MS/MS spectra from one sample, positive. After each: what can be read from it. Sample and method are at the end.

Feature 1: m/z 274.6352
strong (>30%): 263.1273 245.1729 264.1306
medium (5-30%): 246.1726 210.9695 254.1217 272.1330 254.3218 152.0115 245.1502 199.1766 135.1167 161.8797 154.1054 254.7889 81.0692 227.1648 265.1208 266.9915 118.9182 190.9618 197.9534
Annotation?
Formula: undetermined. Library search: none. RT 8.3 min.

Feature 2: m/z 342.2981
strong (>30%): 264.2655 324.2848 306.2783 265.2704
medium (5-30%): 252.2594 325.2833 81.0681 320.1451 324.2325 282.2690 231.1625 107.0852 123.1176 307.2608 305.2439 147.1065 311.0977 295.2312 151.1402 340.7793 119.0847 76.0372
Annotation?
Losses from the precursor: H2O to 324.2848. Tentatively the lipid Cer 20:1;O2 (C20H39NO3, [M+H]+). RT 8.3 min.

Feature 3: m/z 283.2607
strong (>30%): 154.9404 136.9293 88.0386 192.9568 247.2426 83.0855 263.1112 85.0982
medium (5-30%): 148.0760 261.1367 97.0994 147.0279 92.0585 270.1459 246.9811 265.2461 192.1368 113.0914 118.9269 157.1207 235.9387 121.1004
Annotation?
Composition C18H35O2+; not identified further. This scan alone may not settle the call. Much of the strong signal is not assigned to this ion. RT 8.3 min.

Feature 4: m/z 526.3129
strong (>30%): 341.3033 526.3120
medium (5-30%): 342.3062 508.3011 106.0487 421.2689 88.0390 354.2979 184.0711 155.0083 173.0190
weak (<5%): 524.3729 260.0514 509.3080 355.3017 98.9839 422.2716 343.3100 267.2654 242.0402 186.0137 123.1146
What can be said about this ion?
Losses from the precursor: H2O to 508.3011. Probably LPS 18:0, C24H48NO9P, as [M+H]+. RT 8.3 min.

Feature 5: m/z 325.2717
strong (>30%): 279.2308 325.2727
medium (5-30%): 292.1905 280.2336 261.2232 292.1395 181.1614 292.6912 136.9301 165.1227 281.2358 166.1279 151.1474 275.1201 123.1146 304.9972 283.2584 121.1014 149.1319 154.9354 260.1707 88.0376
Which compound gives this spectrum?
Losses from the precursor: C2H6O to 279.2308. Ion formula probably C20H37O3+. RT 8.4 min.

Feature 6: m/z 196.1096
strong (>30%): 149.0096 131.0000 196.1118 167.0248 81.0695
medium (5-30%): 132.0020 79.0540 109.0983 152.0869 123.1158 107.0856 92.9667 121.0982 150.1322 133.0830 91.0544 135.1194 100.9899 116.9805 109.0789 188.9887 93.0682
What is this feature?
Low-mass fragments fit 123.1158 C9H15+, 107.0856 C8H11+, 91.0544 C7H7+, 81.0695 C6H9+, 79.0540 C6H7+. Formula: undetermined. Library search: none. RT 8.4 min.

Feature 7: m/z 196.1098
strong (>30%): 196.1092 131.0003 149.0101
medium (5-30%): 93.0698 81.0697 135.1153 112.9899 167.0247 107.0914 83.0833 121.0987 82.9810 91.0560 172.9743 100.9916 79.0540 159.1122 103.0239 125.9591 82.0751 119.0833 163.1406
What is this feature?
Low-mass fragments fit 93.0698 C7H9+, 81.0697 C6H9+, 79.0540 C6H7+. Formula: undetermined. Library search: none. RT 8.4 min.

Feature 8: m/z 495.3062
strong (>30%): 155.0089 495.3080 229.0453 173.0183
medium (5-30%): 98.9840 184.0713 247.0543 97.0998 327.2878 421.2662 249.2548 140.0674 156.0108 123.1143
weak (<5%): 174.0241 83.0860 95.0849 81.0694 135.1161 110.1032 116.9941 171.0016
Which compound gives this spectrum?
Probably LPG O-18:2, C24H47O8P, as [M+H]+. RT 8.4 min.

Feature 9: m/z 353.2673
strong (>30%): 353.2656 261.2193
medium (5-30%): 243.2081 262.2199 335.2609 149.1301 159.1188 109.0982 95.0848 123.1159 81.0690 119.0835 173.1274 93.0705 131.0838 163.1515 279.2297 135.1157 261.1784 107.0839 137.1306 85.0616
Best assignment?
Tentatively the lipid MG 18:3 (C21H36O4, [M+H]+). RT 8.5 min.

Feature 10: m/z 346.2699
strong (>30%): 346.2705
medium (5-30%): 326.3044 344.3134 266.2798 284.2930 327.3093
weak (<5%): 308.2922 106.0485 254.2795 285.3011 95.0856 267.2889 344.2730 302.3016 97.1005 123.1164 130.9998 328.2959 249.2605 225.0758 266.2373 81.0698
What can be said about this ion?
Ion formula probably C20H37NNaO2+. This scan alone may not settle the call. RT 8.5 min.

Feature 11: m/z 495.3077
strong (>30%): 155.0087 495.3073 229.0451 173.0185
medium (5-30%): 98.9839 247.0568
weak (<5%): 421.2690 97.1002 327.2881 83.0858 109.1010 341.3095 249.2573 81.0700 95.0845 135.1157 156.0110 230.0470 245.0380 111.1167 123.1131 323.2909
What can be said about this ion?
Probably LPG O-18:2, C24H47O8P, as [M+H]+. RT 8.5 min.

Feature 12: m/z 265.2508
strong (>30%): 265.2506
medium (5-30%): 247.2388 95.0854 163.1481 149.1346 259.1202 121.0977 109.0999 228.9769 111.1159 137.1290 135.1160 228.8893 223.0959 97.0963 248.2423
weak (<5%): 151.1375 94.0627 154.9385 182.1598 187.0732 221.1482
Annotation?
Losses from the precursor: H2O to 247.2388. Composition C18H33O+; not identified further. RT 8.5 min.

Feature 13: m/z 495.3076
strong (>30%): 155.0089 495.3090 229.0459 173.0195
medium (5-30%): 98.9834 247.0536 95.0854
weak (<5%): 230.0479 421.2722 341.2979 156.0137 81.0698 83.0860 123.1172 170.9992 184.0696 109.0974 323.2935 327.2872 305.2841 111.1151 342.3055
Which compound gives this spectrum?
Probably LPG O-18:2, C24H47O8P, as [M+H]+. RT 8.5 min.

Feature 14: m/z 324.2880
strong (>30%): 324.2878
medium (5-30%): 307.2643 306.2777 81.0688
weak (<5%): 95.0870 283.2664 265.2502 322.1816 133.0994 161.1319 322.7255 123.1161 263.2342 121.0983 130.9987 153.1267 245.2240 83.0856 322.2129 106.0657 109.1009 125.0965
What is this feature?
Losses from the precursor: H2O to 306.2777. Composition C20H38NO2+; not identified further. RT 8.5 min.

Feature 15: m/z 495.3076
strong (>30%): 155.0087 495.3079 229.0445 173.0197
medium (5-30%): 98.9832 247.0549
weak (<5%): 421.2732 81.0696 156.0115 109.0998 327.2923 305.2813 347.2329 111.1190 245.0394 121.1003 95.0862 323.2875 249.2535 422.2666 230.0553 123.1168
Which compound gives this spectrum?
Probably LPG O-18:2, C24H47O8P, as [M+H]+. RT 8.5 min.

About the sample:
Sample origin: Mus musculus
MS platform: maXis
Preparation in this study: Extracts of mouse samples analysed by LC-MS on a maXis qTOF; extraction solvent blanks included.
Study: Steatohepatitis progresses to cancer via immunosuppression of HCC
